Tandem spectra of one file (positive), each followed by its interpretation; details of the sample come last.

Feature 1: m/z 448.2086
strong (>30%): 70.0659 [C4H8N+] 72.0816 [C4H10N+] 86.0972 [C5H12N+] 182.0816 [C9H12NO3+] 193.1340 [C11H17N2O+]
medium (5-30%): 84.0815 [C5H10N+] 120.0812 [C8H10N+] 124.0760 [C7H10NO+] 129.1030 [C6H13N2O+] 164.0708 [C9H10NO2+] 195.1497 [C11H19N2O+] 254.0659 [C11H12NO6+] 307.1290 [C15H19N2O5+] 325.1408 [C15H21N2O6+]
Call: Likely formula C22H29N3O7 ([M+H]+, ion C22H30N3O7+). Confidence 0.73. RT = 173 s

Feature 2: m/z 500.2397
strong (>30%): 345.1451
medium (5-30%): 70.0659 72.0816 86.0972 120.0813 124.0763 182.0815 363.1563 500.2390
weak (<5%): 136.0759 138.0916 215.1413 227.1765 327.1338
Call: Fragments with one fitting formula: 124.0763 C7H10NO+, 120.0813 C8H10N+, 86.0972 C5H12N+, 72.0816 C4H10N+, 70.0659 C4H8N+. Ranked ion formulas (unconfirmed): C26H34N3O7+ (score 0.34, explains 90%). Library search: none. RT = 174 s

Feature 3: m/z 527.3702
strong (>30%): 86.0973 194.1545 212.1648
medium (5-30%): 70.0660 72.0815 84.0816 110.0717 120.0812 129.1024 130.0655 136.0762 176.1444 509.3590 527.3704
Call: Ranked ion formulas (unconfirmed): C28H51N2O7+ (score 0.87, explains 81%). The first would be C28H50N2O7 as [M+H]+. If C28H51N2O7+: fragment formulas: 509.3590 C28H49N2O6+, 212.1648 C12H22NO2+, 194.1545 C12H20NO+, 176.1444 C12H18N+, 136.0762 C8H10NO+, 130.0655 C9H8N+, 129.1024 C6H13N2O+, 120.0812 C8H10N+, 86.0973 C5H12N+, 84.0816 C5H10N+, 72.0815 C4H10N+, 70.0660 C4H8N+. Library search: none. RT = 176 s

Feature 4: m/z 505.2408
strong (>30%): 70.0659 [C4H8N+] 86.0971 [C5H12N+] 229.1553 [C11H21N2O3+] 263.1404 [C14H19N2O3+] 505.2442 [C26H34N4NaO5+ precursor]
medium (5-30%): 72.0817 [C4H10N+] 84.0813 [C5H10N+] 104.0533 120.0811 [C8H10N+] 129.1026 [C6H13N2O+] 136.0758 [C8H10NO+] 215.1396 [C10H19N2O3+] 233.0953 [C15H14NaO+] 434.2072
Call: Ion formula probably C26H34N4NaO5+. This ion alone may not settle the call. Confidence 0.70. RT = 178 s

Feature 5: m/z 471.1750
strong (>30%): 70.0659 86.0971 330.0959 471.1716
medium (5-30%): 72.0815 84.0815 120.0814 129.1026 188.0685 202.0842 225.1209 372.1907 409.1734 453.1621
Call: Fragments with one fitting formula: 129.1026 C6H13N2O+, 120.0814 C8H10N+, 86.0971 C5H12N+, 84.0815 C5H10N+, 72.0815 C4H10N+, 70.0659 C4H8N+. Ranked ion formulas (unconfirmed): C22H28N2NaO8+ (score 0.21, explains 89%). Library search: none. RT = 178 s

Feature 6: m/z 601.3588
strong (>30%): 86.0971 [C5H12N+]
medium (5-30%): 70.0659 [C4H8N+] 72.0817 [C4H10N+] 84.0819 [C5H10N+] 120.0817 [C8H10N+] 129.1032 [C6H13N2O+] 143.1182 [C7H15N2O+] 171.1130 [C8H15N2O2+] 187.0723 [C7H11N2O4+] 201.1237 [C9H17N2O3+] 229.1193 [C10H17N2O4+] 244.0939 [C9H14N3O5+] 300.1568 [C13H22N3O5+] 357.1782 [C15H25N4O6+]
Call: Likely formula C27H48N6O9 ([M+H]+, ion C27H49N6O9+). Confidence 0.77. RT = 178 s

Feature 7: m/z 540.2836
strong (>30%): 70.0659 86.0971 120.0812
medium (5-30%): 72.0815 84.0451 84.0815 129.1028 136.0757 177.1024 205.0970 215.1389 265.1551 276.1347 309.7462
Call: Fragments with one fitting formula: 129.1028 C6H13N2O+, 120.0812 C8H10N+, 86.0971 C5H12N+, 84.0815 C5H10N+, 84.0451 C4H6NO+, 72.0815 C4H10N+, 70.0659 C4H8N+. No formula scored well. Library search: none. RT = 179 s

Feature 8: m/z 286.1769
strong (>30%): 70.0659 [C4H8N+] 96.0814 [C6H10N+] 113.1078 [C6H13N2+] 141.1025 [C7H13N2O+] 169.1338 [C9H17N2O+] 195.1497 [C11H19N2O+ (C2H5NO3 lost)] 215.1396 [C10H19N2O3+ (C3H5NO lost)] 241.1550 [C12H21N2O3+ (CH3NO lost)]
medium (5-30%): 72.0452 [C3H6NO+] 72.0816 [C4H10N+] 98.0971 [C6H12N+] 169.0981 [C8H13N2O2+] 215.1188 [C13H15N2O+ (H9NO3 lost)] 286.1768 [C13H24N3O4+ precursor]
Call: Likely formula C13H23N3O4 ([M+H]+, ion C13H24N3O4+). Class: Carboxylic acids and derivatives. Confidence 0.72. RT = 180 s.
Structure candidates for C13H23N3O4 [M+H]+, most likely first: Ala-Pro-Val, CC(N)C(=O)N1CCCC1C(=O)NC(C(=O)O)C(C)C: 0.31; CC1NC(C)(C)N(CC(=O)NC(C(=O)O)C(C)C)C1=O: 0.03; something else: 0.66

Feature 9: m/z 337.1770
strong (>30%): 164.0708 [C9H10NO2+] 182.0816 [C9H12NO3+]
medium (5-30%): 124.0761 [C7H10NO+] 136.0759 [C8H10NO+]
Call: Ion formula probably C17H25N2O5+. A better scan would help confirm this. Confidence 0.59. RT = 180 s

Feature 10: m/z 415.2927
strong (>30%): 86.0971 [C5H12N+]
medium (5-30%): 70.0659 [C4H8N+] 143.1181 [C7H15N2O+] 171.1131 [C8H15N2O2+] 245.1868 [C12H25N2O3+]
weak (<5%): 72.0815 [C4H10N+] 84.0453 89.0605 120.0811 129.1026 132.1023 199.1812 284.1984 [C14H26N3O3+] 309.7293
Call: [M+H]+ of C20H38N4O5; a weak lead is CC(C)CC(NC(=O)C(CC(C)C)NC(=O)C(NC(=O)C(C)N)C(C)C)C(=O)O or something close to it. Confidence 0.51. RT = 181 s

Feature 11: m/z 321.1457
strong (>30%): 124.0762 [C7H10NO+] 138.0916 [C8H12NO+] 164.0708 [C9H10NO2+] 196.0972 [C10H14NO3+] 275.1393 [C15H19N2O3+ (CH2O2 lost)] 303.1342 [C16H19N2O4+ (H2O lost)]
medium (5-30%): 136.0757 [C8H10NO+] 152.0710 [C8H10NO2+] 180.0479 180.0639 184.0972 [C9H14NO3+] 257.1291 [C15H17N2O2+ (CH2O2 + H2O lost)] 258.1124 [C15H16NO3+ (CH5NO2 lost)] 309.7439
Call: Ion formula probably C16H21N2O5+. Confidence 0.76. RT = 184 s

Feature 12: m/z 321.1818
strong (>30%): 164.0708 [C9H10NO2+]
medium (5-30%): 124.0758 [C7H10NO+] 136.0760 [C8H10NO+] 138.0915 [C8H12NO+] 152.0708 [C8H10NO2+] 184.0969 [C9H14NO3+] 196.0971 [C10H14NO3+]
weak (<5%): 150.0552 275.1388 289.1545 303.1332 321.1795 [C17H25N2O4+ precursor]
Call: Ion formula probably C17H25N2O4+. A better scan would help confirm this. Confidence 0.78. RT = 186 s

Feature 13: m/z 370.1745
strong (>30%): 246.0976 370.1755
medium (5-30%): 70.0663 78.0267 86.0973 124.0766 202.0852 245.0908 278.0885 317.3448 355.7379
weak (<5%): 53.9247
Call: Fragments with one fitting formula: 124.0766 C7H10NO+, 86.0973 C5H12N+. No formula scored well. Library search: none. RT = 186 s

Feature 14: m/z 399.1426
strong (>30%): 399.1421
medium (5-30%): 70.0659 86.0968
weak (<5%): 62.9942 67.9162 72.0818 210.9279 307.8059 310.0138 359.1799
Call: Fragments with one fitting formula: 86.0968 C5H12N+, 72.0818 C4H10N+, 70.0659 C4H8N+. No formula scored well. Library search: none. RT = 187 s

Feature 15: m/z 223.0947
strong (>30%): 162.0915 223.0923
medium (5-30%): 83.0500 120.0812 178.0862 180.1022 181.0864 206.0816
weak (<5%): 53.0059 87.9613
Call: Fragments with one fitting formula: 120.0812 C8H10N+, 83.0500 C5H7O+. No formula scored well. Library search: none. RT = 187 s

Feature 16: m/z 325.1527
strong (>30%): 202.0842 [C10H13NNaO2+]
medium (5-30%): 146.0579 [C7H9NNaO+] 281.1628 [C16H22N2NaO+ (CO2 lost)] 325.1527 [C17H22N2NaO3+ precursor]
weak (<5%): 184.0738
Call: Likely formula C17H22N2O3 ([M+Na]+, ion C17H22N2NaO3+). Confidence 0.73. RT = 188 s

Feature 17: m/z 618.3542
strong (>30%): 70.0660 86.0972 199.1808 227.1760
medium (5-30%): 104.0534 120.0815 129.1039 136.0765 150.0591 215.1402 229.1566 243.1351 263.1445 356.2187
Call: Fragments with one fitting formula: 136.0765 C8H10NO+, 120.0815 C8H10N+, 86.0972 C5H12N+, 70.0660 C4H8N+. No formula scored well. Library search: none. RT = 189 s

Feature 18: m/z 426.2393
strong (>30%): 86.0971 [C5H12N+] 120.0812 [C8H10N+] 233.1654 [C14H21N2O+]
medium (5-30%): 69.0706 [C5H9+] 70.0661 [C4H8N+] 166.0868 [C9H12NO2+] 261.1605 [C15H21N2O2+] 313.1560 [C18H21N2O3+]
weak (<5%): 121.8517 136.0767 [C8H10NO+] 159.0926 268.7249 305.6709 366.1530
Call: [M+H]+ of C24H31N3O4; a weak lead is Leu-Phe-Phe, CC(C)CC(N)C(=O)NC(Cc1ccccc1)C(=O)NC(Cc1ccccc1)C(=O)O or something close to it. Class: Polypeptides. Confidence 0.53. RT = 189 s.
Structure candidates for C24H31N3O4 [M+H]+, most likely first: Phe-Leu-Phe, CC(C)CC(NC(=O)C(N)Cc1ccccc1)C(=O)NC(Cc1ccccc1)C(=O)O: 0.25; Leu-Phe-Phe, CC(C)CC(N)C(=O)NC(Cc1ccccc1)C(=O)NC(Cc1ccccc1)C(=O)O: 0.14; Phe-Phe-Leu, CC(C)CC(NC(=O)C(Cc1ccccc1)NC(=O)C(N)Cc1ccccc1)C(=O)O: 0.04; Phe-Ile-Phe, CCC(C)C(NC(=O)C(N)Cc1ccccc1)C(=O)NC(Cc1ccccc1)C(=O)O: 0.03; something else: 0.54

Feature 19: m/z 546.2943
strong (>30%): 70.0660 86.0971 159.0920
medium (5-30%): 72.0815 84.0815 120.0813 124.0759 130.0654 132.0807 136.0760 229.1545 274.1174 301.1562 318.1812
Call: Fragments with one fitting formula: 159.0920 C10H11N2+, 136.0760 C8H10NO+, 132.0807 C9H10N+, 130.0654 C9H8N+, 120.0813 C8H10N+, 86.0971 C5H12N+, 84.0815 C5H10N+, 72.0815 C4H10N+, 70.0660 C4H8N+. No formula scored well. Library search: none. RT = 191 s

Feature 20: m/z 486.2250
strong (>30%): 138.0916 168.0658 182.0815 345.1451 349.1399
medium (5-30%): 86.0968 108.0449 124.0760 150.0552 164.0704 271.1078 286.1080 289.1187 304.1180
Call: Fragments with one fitting formula: 138.0916 C8H12NO+, 124.0760 C7H10NO+, 108.0449 C6H6NO+, 86.0968 C5H12N+. Ranked ion formulas (unconfirmed): C25H32N3O7+ (score 0.08, explains 94%). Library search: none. RT = 191 s

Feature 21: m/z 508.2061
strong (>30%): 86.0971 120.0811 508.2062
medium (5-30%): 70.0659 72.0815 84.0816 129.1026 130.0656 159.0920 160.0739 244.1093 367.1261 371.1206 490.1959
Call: Mass differences fit H2O to 490.1959. Fragments with one fitting formula: 159.0920 C10H11N2+, 130.0656 C9H8N+, 129.1026 C6H13N2O+, 120.0811 C8H10N+, 86.0971 C5H12N+, 84.0816 C5H10N+, 72.0815 C4H10N+, 70.0659 C4H8N+. No formula scored well. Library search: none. RT = 192 s

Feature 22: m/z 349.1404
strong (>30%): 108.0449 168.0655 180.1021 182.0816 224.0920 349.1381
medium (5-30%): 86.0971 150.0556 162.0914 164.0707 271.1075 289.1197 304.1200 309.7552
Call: Mass differences fit CH3NO to 304.1200, C2H4O2 to 289.1197. Ranked ion formulas (unconfirmed): C17H21N2O6+ (score 0.62, explains 93%). The first would be C17H20N2O6 as [M+H]+. If C17H21N2O6+: main product ions: 304.1200 C16H18NO5+, 289.1197 C15H17N2O4+, 271.1075 C15H15N2O3+, 224.0920 C11H14NO4+, 182.0816 C9H12NO3+, 180.1021 C10H14NO2+, 168.0655 C8H10NO3+, 164.0707 C9H10NO2+, 162.0914 C10H12NO+, 150.0556 C8H8NO2+, 108.0449 C6H6NO+, 86.0971 C5H12N+. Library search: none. RT = 192 s

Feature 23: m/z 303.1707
strong (>30%): 180.1021 [C10H14NO2+] 257.1287 [C15H17N2O2+ (C2H6O lost)]
medium (5-30%): 124.0760 [C7H10NO+] 229.1339 [C14H17N2O+ (C3H6O2 lost)] 243.1131 [C14H15N2O2+ (C3H8O lost)] 285.1237
weak (<5%): 138.0916 [C8H12NO+] 212.1074 259.1444 303.1701 [C17H23N2O3+ precursor]
Call: Ion formula probably C17H23N2O3+. Confidence 0.75. RT = 192 s

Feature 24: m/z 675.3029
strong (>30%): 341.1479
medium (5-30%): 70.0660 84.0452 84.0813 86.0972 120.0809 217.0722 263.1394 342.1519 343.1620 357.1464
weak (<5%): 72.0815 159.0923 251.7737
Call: Fragments with one fitting formula: 120.0809 C8H10N+, 86.0972 C5H12N+, 84.0813 C5H10N+, 84.0452 C4H6NO+, 70.0660 C4H8N+. No formula scored well. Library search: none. RT = 195 s

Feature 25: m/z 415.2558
strong (>30%): 86.0971 [C5H12N+] 155.1182 [C8H15N2O+] 197.1656 [C11H21N2O+] 223.1812 [C13H23N2O+] 268.2018 [C14H26N3O2+]
medium (5-30%): 70.0657 [C4H8N+] 72.0816 [C4H10N+] 84.0814 [C5H10N+] 110.0967 [C7H12N+] 127.1233 [C7H15N2+] 183.1131 [C9H15N2O2+] 225.1606 [C12H21N2O2+] 296.1983 [C15H26N3O3+] 415.2566 [C19H35N4O6+ precursor]
Call: Ion formula probably C19H35N4O6+. Confidence 0.54. RT = 195 s

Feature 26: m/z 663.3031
strong (>30%): 166.0866 [C9H12NO2+] 204.0659 [C11H10NO3+] 325.1190 [C18H17N2O4+] 337.1185 [C19H17N2O4+]
medium (5-30%): 124.0760 [C7H10NO+] 136.0761 [C8H10NO+] 138.0919 [C8H12NO+] 190.0495 [C8H6N4O2+•] 273.1238 [C15H17N2O3+] 297.1240 [C17H17N2O3+] 385.1409 [C20H21N2O6+] 490.1975 [C27H28N3O6+] 522.2241 [C28H32N3O7+] 631.2759 [C34H39N4O8+ (CH4O lost)]
Call: Likely formula C35H42N4O9 ([M+H]+, ion C35H43N4O9+). Confidence 0.72. RT = 198 s.
Structure candidates for C35H42N4O9 [M+H]+, most likely first: COC(=O)C1C(=O)c2c([nH]c(Cc3[nH]c(C=O)c(C)c3CCO)c2C)C1c1[nH]c(CC2NC(=O)C(CCO)=C2C)c(C)c1CCC(=O)O (in silico): 0.13; CC(=O)CCc1c(C2c3[nH]c(Cc4[nH]c(C=O)c(C)c4CCO)c(C)c3C(=O)C2C(=O)O)[nH]c(CC2NC(=O)C(C(O)CO)=C2C)c1C: 0.03; something else: 0.84

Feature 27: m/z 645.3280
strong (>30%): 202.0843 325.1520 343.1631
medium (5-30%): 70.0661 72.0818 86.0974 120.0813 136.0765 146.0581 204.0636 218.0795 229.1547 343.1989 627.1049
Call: Fragments with one fitting formula: 136.0765 C8H10NO+, 120.0813 C8H10N+, 86.0974 C5H12N+, 70.0661 C4H8N+. No formula scored well. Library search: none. RT = 198 s

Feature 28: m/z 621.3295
strong (>30%): 373.1765 [C20H25N2O5+] 464.2187 [C26H30N3O5+]
medium (5-30%): 299.1393 [C17H19N2O3+] 333.1839 346.1922 [C22H24N3O+] 348.2076 [C22H26N3O+] 357.1455 [C19H21N2O5+] 392.1963 406.2130 [C24H28N3O3+] 421.2365 [C22H33N2O6+] 465.2268 [C26H31N3O5+•] 496.2448 [C27H34N3O6+] 497.2543 [C29H37O7+] 589.3026 [C33H41N4O6+ (CH4O lost)]
Call: Ion formula probably C34H45N4O7+. Confidence 0.74. RT = 200 s

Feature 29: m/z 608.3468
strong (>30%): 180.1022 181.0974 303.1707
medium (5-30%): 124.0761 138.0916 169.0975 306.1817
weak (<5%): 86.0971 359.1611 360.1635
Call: Fragments with one fitting formula: 138.0916 C8H12NO+, 124.0761 C7H10NO+. No formula scored well. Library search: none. RT = 200 s

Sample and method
Source: Homo sapiens
MS platform: Q Exactive
Clinical group: rheumatoid arthritis
Treatment: anti-inflammatory diet
Material: feces
Extract: methanol-water (1:1)
Time: visit T3
Method: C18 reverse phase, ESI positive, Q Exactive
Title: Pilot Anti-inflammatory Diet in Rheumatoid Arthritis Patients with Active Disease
